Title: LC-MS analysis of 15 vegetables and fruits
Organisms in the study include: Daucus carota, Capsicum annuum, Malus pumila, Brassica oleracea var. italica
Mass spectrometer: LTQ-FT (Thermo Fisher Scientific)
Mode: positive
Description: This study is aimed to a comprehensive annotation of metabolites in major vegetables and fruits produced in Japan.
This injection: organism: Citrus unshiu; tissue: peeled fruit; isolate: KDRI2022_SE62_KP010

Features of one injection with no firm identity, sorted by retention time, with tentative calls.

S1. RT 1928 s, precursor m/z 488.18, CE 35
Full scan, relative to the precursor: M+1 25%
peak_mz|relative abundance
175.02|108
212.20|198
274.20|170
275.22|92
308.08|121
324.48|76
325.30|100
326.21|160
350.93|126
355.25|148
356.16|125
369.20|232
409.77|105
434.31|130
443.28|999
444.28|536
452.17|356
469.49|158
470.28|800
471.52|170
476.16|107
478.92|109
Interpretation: Tentative composition C21H30NO12+. The call may need more than this one scan.

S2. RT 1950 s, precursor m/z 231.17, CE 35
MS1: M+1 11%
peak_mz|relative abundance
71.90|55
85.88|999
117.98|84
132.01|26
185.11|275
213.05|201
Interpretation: Tentative composition C11H23N2O3+. The call may need more than this one scan.

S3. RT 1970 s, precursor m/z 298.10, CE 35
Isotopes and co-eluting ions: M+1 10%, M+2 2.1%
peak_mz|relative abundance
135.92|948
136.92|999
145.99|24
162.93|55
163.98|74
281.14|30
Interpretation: Tentative composition C11H16N5O3S+. The call may need more than this one scan.

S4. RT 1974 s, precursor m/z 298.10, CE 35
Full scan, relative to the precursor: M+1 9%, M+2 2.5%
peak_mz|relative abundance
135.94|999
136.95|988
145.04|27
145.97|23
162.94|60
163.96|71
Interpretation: Tentative composition C11H16N5O3S+. The call may need more than this one scan.

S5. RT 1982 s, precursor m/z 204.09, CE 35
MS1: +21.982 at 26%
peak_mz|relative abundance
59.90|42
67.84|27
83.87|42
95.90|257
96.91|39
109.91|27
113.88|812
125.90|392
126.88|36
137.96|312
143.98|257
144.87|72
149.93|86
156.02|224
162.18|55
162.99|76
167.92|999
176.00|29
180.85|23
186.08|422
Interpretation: Tentative composition C8H14NO5+. The call may need more than this one scan.

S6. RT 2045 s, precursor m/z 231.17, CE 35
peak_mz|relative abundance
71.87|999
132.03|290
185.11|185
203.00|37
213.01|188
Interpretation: Tentative composition C11H23N2O3+. The call may need more than this one scan.

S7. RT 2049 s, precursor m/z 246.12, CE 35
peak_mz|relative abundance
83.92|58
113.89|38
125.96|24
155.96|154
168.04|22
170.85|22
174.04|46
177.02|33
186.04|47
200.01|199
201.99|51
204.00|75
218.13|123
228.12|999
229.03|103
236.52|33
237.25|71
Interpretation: Tentatively 4-Acetamidoantipyrine, CC(=O)Nc1c(C)n(C)n(-c2ccccc2)c1=O (C13H15N3O2, [M+H]+). The call may need more than this one scan.
Candidates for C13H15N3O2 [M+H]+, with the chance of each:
  4-Acetamidoantipyrine, CC(=O)Nc1c(C)n(C)n(-c2ccccc2)c1=O, p=0.53
  other, p=0.47

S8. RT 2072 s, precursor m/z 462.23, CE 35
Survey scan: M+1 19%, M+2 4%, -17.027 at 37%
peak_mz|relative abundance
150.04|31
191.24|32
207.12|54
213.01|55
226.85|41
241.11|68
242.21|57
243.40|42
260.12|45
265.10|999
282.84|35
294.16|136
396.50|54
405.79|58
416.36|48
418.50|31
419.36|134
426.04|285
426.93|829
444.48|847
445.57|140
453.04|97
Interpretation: Tentative composition C21H36NO10+. The call may need more than this one scan.

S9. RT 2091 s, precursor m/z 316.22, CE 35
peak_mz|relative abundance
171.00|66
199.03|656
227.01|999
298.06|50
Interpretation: Tentative composition C15H30N3O4+. The call may need more than this one scan.

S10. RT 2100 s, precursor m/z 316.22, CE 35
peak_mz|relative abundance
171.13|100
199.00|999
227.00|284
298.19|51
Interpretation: Tentative composition C15H30N3O4+. The call may need more than this one scan.

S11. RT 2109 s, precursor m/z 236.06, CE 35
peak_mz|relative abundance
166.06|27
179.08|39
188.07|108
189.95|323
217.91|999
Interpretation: Tentative composition C8H14NO5S+. The call may need more than this one scan.

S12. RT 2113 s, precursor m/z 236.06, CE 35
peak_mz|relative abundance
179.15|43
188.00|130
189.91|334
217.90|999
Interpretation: Tentative composition C8H14NO5S+. The call may need more than this one scan.

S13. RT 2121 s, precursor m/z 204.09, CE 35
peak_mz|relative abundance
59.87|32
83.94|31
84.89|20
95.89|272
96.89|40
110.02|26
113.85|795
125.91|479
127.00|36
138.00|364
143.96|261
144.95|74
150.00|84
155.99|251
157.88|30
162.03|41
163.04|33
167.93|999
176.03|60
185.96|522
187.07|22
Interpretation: Tentative composition C8H14NO5+. The call may need more than this one scan.

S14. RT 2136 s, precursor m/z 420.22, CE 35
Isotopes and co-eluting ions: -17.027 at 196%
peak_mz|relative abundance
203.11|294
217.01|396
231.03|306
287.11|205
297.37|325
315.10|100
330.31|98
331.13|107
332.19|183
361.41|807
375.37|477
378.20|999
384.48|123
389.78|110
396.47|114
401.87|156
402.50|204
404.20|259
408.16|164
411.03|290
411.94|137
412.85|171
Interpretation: Tentative composition C19H34NO9+. The call may need more than this one scan.

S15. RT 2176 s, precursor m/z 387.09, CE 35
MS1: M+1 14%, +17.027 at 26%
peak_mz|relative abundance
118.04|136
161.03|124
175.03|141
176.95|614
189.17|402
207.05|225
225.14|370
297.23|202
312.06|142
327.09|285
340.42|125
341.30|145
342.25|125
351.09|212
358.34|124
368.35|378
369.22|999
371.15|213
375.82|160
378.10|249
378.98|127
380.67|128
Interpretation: Tentative composition C16H19O11+. The call may need more than this one scan.

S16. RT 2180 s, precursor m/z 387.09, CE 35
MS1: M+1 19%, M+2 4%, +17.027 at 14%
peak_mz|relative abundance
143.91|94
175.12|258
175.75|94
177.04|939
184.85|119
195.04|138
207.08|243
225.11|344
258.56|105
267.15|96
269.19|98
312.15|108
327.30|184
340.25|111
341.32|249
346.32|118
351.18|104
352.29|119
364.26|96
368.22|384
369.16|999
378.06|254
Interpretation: Tentative composition C16H19O11+. The call may need more than this one scan.

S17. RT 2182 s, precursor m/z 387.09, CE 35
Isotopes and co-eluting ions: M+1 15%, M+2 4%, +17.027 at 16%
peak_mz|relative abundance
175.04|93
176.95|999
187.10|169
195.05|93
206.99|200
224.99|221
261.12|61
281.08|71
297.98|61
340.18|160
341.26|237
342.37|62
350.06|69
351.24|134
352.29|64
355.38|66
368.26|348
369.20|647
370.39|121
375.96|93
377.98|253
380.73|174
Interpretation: Tentative composition C16H19O11+. The call may need more than this one scan.

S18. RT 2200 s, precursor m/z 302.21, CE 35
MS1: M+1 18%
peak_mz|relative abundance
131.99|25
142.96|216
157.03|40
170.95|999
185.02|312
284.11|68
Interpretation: Tentative composition C14H28N3O4+. The call may need more than this one scan.

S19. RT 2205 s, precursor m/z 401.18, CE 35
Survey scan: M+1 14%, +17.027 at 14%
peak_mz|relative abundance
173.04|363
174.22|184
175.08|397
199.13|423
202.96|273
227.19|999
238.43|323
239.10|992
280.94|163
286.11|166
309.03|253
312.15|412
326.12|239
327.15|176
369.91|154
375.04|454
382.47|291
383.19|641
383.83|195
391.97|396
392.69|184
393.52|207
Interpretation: Tentative composition C19H29O9+. The call may need more than this one scan.

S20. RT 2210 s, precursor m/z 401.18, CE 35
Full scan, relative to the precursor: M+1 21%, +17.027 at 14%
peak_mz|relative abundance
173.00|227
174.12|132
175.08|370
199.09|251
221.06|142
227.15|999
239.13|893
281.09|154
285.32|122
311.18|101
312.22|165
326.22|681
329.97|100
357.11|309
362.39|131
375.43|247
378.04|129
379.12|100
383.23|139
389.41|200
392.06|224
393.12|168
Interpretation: Tentative composition C19H29O9+. The call may need more than this one scan.

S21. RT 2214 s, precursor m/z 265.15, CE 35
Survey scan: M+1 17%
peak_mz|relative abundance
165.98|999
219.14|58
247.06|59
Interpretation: Tentative composition C14H21N2O3+. The call may need more than this one scan.

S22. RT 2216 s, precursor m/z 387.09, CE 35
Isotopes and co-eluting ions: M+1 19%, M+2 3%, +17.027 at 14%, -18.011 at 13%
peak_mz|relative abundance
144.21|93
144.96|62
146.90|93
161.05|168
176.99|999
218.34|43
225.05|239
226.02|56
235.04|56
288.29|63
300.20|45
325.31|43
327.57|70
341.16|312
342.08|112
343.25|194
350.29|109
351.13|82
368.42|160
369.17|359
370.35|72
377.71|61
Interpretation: Tentative composition C16H19O11+. The call may need more than this one scan.
